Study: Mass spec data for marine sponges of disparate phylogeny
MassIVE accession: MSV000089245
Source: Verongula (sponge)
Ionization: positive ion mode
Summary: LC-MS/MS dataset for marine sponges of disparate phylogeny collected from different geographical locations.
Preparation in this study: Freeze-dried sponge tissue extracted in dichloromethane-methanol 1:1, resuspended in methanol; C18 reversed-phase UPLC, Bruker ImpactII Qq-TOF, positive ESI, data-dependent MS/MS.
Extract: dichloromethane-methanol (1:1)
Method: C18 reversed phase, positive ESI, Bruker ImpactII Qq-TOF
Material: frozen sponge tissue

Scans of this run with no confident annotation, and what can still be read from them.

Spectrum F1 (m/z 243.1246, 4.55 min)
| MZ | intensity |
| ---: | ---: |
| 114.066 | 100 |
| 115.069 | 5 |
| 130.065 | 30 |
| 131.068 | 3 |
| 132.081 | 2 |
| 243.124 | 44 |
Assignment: Ion formula probably C13H15N4O+.
Peaks: 243.124 C13H15N4O+ precursor; 130.065 C9H8N+; 114.066 C4H8N3O+

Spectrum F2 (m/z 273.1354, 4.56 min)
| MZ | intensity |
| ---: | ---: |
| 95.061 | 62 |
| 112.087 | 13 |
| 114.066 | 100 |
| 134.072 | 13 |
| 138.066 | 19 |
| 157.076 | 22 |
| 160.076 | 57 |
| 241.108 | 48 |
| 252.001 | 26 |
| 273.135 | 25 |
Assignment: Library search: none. Candidate ion formulas, none certain: C14H17N4O2+ (78% of fragment height). Losses from the precursor: CH4O to 241.108. Small ions: 95.061 C5H7N2+.

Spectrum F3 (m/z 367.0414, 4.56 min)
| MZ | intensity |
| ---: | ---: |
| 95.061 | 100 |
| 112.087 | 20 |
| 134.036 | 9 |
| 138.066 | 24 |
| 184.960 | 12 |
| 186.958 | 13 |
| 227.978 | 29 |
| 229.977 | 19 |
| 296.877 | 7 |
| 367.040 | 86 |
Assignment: [M+H]+ of C14H15BrN4O3; best candidate, uncertain: O=C(NCCc1cnc[nH]1)C(Cc1ccc(O)c(Br)c1)=NO.
Peaks: 367.040 C14H16BrN4O3+ precursor; 184.960 C7H6BrO+; 138.066 C6H8N3O+; 112.087 C5H10N3+; 95.061 C5H7N2+
Ranked candidates for C14H15BrN4O3 [M+H]+: O=C(NCCc1cnc[nH]1)C(Cc1ccc(O)c(Br)c1)=NO (51%); other (49%)

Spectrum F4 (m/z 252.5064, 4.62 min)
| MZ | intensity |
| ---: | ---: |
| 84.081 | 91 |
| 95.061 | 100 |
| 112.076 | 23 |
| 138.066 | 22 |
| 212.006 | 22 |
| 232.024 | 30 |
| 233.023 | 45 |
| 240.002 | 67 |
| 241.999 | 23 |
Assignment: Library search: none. Formula: undetermined.

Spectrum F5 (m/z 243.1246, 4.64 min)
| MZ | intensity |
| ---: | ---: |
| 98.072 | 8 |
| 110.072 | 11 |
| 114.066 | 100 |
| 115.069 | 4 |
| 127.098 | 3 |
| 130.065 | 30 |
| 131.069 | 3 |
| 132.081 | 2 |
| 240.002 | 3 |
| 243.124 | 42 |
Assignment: Ion formula probably C13H15N4O+.
Peaks: 243.124 C13H15N4O+ precursor; 130.065 C9H8N+; 114.066 C4H8N3O+; 110.072 C5H8N3+; 98.072 C4H8N3+

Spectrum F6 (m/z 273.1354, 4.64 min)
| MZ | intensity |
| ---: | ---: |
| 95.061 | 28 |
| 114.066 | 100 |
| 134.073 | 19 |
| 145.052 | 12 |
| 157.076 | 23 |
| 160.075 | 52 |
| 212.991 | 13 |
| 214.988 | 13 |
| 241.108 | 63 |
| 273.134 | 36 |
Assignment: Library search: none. Candidate ion formulas, none certain: C14H17N4O2+ (79% of fragment height). Losses from the precursor: CH4O to 241.108. Small ions: 95.061 C5H7N2+.

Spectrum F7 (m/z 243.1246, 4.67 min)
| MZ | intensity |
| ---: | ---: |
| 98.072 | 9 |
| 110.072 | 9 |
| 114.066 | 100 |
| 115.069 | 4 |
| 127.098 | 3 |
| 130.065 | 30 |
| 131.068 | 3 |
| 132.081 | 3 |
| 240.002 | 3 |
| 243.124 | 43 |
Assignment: Ion formula probably C13H15N4O+.
Peaks: 243.124 C13H15N4O+ precursor; 130.065 C9H8N+; 114.066 C4H8N3O+; 110.072 C5H8N3+; 98.072 C4H8N3+

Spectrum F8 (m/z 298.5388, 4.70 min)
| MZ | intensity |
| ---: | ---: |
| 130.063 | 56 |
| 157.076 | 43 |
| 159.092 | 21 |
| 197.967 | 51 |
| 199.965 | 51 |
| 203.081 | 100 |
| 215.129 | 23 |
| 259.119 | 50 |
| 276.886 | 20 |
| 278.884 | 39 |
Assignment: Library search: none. Formula: undetermined.
